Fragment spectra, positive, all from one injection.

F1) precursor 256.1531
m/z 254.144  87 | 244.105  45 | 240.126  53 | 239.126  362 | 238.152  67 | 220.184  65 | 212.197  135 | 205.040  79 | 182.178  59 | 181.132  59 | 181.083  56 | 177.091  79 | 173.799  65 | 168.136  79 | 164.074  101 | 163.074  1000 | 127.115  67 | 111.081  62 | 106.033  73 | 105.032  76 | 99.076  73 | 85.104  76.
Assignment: Ion C13H22NO4+, likely [M+NH4]+ of C13H18O4; structure open. Likely class: Benzene and substituted derivatives. This scan alone may not settle the call. Confidence 0.90. RT = 4.0 min.
Peak formulas, by exact mass: 105.032 C7H5O+ | 111.081 C7H11O+ | 163.074 C10H11O2+ loss of C3H11NO2 | 177.091 C11H13O2+ loss of C2H9NO2 | 239.126 C13H19O4+ loss of NH3 | 240.126 C12H18NO4+ loss of CH4

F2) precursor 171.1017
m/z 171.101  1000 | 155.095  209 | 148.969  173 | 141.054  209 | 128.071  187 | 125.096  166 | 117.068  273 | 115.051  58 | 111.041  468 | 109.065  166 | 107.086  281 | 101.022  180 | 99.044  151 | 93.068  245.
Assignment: Ion C9H15O3+, likely [M+H]+ of C9H14O3; structure open. Confidence 0.72. RT = 4.1 min.
Peak formulas, by exact mass: 93.068 C7H9+ loss of C2H6O3 | 99.044 C5H7O2+ loss of C4H8O | 101.022 C4H5O3+ loss of C5H10 | 107.086 C8H11+ loss of CH2O2 + H2O | 109.065 C7H9O+ loss of C2H6O2 | 125.096 C8H13O+ loss of CH2O2 | 141.054 C7H9O3+ loss of C2H6 | 171.101 C9H15O3+ (precursor)
Chance of each structure for C9H14O3 [M+H]+: 5-pentanoyloxolan-2-one, CCCCC(=O)C1CCC(=O)O1 0.04 | 2-(hydroxymethyl)-4-(2-methylpropyl)-2H-furan-5-one, CC(C)CC1=CC(CO)OC1=O 0.04 | CC1(C)C2CC1C(O)(C(=O)O)C2 0.04 | other 0.88

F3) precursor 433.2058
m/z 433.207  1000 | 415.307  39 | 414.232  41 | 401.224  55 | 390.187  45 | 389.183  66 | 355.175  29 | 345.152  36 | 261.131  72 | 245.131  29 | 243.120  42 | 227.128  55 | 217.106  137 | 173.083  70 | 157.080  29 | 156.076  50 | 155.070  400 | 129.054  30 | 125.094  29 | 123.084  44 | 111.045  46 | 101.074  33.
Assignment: [M+H]+ of C20H32O10; best candidate, uncertain: 1,4,7,14,17,20-hexaoxacyclohexacosane-8,13,21,26-tetrone, O=C1CCCCC(=O)OCCOCCOC(=O)CCCCC(=O)OCCOCCO1. This scan alone may not settle the call. Confidence 0.61. RT = 4.1 min.
Peak formulas, by exact mass: 111.045 C6H7O2+ | 129.054 C6H9O3+ | 155.070 C8H11O3+ | 173.083 C8H13O4+ | 217.106 C10H17O5+ | 227.128 C12H19O4+ | 261.131 C12H21O6+ | 345.152 C16H25O8+ loss of C4H8O2 | 355.175 C18H27O7+ loss of C2H6O3 | 389.183 C18H29O9+ loss of C2H4O | 433.207 C20H33O10+ (precursor)
Chance of each structure for C20H32O10 [M+H]+: 1,4,7,14,17,20-hexaoxacyclohexacosane-8,13,21,26-tetrone, O=C1CCCCC(=O)OCCOCCOC(=O)CCCCC(=O)OCCOCCO1 0.61 | other 0.39

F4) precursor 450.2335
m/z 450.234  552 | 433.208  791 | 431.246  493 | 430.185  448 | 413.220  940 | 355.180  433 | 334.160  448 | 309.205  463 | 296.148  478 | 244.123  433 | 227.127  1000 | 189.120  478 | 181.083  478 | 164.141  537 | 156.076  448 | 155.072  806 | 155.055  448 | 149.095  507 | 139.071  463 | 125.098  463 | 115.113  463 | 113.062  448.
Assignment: Composition C20H36NO10+; not identified further. This scan alone may not settle the call. RT = 4.1 min

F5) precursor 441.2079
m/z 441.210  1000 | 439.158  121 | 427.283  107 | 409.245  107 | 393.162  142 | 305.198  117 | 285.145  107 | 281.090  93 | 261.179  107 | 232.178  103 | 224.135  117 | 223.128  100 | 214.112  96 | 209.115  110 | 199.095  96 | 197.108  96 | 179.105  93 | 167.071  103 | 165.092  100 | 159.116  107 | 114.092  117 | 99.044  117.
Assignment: Composition C20H34NaO9+; not identified further. Another ion of the same compound would help confirm this. RT = 4.1 min

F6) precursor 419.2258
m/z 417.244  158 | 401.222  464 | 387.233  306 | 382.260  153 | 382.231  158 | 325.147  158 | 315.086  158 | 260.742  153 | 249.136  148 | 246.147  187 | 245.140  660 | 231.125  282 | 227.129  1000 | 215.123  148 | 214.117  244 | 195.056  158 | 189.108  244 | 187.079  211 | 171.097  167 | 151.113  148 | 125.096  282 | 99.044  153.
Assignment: Ion formula probably C20H35O9+. This scan alone may not settle the call. RT = 4.1 min

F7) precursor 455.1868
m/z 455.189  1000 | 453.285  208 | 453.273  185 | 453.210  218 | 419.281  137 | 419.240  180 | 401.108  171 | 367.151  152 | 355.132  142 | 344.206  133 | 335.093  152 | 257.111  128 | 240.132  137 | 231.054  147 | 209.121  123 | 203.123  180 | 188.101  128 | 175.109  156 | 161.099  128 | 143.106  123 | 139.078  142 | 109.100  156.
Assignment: Ion formula probably C20H32NaO10+. Another ion of the same compound would help confirm this. RT = 4.1 min

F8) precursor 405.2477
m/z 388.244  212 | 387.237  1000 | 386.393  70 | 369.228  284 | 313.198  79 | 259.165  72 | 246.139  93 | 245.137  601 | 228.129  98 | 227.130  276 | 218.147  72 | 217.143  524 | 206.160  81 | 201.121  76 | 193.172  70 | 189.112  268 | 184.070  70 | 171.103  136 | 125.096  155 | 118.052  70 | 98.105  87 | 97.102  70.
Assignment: Ion formula probably C20H37O8+. RT = 4.2 min.
Peak formulas, by exact mass: 97.102 C7H13+ | 125.096 C8H13O+ | 171.103 C9H15O3+ | 189.112 C9H17O4+ | 217.143 C11H21O4+ | 227.130 C12H19O4+ | 245.137 C12H21O5+ | 313.198 C17H29O5+ loss of C3H8O3 | 369.228 C20H33O6+ loss of 2 H2O | 387.237 C20H35O7+ loss of H2O

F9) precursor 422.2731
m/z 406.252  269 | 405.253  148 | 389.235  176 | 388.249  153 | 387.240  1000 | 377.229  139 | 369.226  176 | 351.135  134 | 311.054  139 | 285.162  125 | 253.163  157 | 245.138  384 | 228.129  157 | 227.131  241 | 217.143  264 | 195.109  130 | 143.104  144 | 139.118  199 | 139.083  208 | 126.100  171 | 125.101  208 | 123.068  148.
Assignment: Ion formula probably C21H38F2NO5+. This scan alone may not settle the call. RT = 4.2 min

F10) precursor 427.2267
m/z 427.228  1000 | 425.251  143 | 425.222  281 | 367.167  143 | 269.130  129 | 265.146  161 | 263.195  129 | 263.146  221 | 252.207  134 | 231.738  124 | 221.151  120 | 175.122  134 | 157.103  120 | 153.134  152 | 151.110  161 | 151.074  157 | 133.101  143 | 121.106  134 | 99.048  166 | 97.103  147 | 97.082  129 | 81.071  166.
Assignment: Ion formula probably C21H34F2NaO5+. Another ion of the same compound would help confirm this. RT = 4.2 min

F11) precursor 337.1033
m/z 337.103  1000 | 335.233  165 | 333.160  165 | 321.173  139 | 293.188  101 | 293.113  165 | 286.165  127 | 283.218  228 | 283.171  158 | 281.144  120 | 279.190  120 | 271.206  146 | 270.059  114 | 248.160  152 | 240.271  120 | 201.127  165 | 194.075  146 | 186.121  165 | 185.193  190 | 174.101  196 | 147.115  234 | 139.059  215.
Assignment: Ion formula probably C18H18NaO5+. Another ion of the same compound would help confirm this. RT = 4.2 min

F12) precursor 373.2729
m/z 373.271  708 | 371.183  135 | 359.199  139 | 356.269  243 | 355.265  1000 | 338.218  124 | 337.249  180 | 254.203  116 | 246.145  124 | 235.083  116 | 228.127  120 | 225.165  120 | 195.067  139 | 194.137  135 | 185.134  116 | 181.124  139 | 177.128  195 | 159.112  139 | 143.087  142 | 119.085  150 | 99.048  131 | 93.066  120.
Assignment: Ion formula probably C24H37O3+. RT = 4.3 min

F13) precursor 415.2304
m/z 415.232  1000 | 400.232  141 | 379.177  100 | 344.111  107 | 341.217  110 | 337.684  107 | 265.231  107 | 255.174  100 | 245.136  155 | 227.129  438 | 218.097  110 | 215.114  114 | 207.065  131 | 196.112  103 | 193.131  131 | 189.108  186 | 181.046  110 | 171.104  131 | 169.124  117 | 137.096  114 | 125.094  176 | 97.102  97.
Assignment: Composition C21H35O8+; not identified further. May be an in-source fragment. RT = 4.3 min

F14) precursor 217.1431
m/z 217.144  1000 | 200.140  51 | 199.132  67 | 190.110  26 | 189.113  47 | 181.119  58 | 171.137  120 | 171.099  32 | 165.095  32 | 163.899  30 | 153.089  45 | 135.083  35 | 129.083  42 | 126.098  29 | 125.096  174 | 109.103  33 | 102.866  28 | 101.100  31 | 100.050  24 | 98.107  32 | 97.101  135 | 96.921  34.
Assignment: Ion C11H21O4+, likely [M+H]+ of C11H20O4; structure open. RT = 4.3 min

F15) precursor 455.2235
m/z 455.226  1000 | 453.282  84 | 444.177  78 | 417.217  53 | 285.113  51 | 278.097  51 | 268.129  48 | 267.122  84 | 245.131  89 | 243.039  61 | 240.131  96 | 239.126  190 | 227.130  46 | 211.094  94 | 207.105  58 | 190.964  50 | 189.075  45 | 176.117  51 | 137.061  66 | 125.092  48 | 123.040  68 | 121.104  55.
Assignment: Ion formula probably C21H36NaO9+. Another ion of the same compound would help confirm this. RT = 4.3 min

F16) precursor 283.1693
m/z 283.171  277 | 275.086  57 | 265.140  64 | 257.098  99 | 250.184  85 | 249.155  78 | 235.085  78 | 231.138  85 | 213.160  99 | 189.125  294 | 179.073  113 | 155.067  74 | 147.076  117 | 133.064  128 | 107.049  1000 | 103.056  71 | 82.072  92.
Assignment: Composition C19H23O2+; not identified further. This scan alone may not settle the call. Confidence 0.96. RT = 4.4 min.
Peak formulas, by exact mass: 103.056 C8H7+ | 107.049 C7H7O+ | 133.064 C9H9O+ | 189.125 C13H17O+ loss of C6H6O | 231.138 C15H19O2+ loss of C4H4 | 283.171 C19H23O2+ (precursor)

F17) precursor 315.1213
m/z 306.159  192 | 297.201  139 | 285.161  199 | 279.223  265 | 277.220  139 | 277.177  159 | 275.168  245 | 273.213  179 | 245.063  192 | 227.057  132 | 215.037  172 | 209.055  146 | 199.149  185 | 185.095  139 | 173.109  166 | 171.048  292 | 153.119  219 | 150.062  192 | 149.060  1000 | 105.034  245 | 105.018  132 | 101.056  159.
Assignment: Ion formula probably C18H19O5+. This scan alone may not settle the call. Some main peaks are unassigned, so the spectrum may be mixed. RT = 4.4 min

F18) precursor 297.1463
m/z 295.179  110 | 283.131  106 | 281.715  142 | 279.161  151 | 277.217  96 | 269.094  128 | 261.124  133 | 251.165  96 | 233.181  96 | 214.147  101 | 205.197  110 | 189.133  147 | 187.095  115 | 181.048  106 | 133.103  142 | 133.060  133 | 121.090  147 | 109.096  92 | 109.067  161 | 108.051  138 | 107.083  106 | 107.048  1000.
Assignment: Composition C19H21O3+; not identified further. This scan alone may not settle the call. RT = 4.4 min

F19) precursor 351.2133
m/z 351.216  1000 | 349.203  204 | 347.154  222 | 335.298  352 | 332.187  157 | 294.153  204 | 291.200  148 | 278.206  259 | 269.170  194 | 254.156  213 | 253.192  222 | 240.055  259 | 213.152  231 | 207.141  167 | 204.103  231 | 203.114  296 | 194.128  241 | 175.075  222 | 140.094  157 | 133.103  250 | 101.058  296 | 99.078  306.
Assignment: Ion formula probably C20H31O5+. This scan alone may not settle the call. Some main peaks are unassigned, so the spectrum may be mixed. RT = 4.4 min

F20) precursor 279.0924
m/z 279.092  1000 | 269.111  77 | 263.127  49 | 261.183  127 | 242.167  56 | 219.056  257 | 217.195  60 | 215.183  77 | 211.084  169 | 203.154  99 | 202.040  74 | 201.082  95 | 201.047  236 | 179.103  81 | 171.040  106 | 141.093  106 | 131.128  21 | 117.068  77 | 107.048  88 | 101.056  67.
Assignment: Ion formula probably C18H16OP+. This scan alone may not settle the call. RT = 4.5 min

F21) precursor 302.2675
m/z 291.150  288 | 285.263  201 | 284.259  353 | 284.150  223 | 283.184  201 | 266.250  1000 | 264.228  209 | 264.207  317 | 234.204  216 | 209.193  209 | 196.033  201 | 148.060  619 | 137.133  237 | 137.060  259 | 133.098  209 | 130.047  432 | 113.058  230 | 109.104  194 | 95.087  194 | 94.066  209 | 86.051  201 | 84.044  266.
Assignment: Ion formula probably C17H36NO3+. This scan alone may not settle the call. Some main peaks are unassigned, so the spectrum may be mixed. RT = 4.6 min

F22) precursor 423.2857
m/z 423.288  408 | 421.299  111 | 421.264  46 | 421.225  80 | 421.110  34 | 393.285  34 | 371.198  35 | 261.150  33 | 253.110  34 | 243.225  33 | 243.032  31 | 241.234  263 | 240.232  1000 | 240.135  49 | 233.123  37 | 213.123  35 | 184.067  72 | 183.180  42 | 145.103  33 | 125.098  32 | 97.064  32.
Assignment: [M+H]+ of C20H42N2O5S; probably CCCCCCCCCCCC(=O)NCCC[N+](C)(C)CC(O)CS(=O)(=O)[O-] or a near isomer. This scan alone may not settle the call. Confidence 0.76. RT = 4.6 min.
Peak formulas, by exact mass: 240.232 C15H30NO+ | 423.288 C20H43N2O5S+ (precursor)
Chance of each structure for C20H42N2O5S [M+H]+: CCCCCCCCCCCC(=O)NCCC[N+](C)(C)CC(O)CS(=O)(=O)[O-] 0.76 | other 0.24

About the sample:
Species: Homo sapiens
Acquired on: maXis
Time: Week 12
Material: skin swab, armpit
Clinical group: healthy
Method: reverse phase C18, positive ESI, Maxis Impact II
Title: Lululemon clothes study
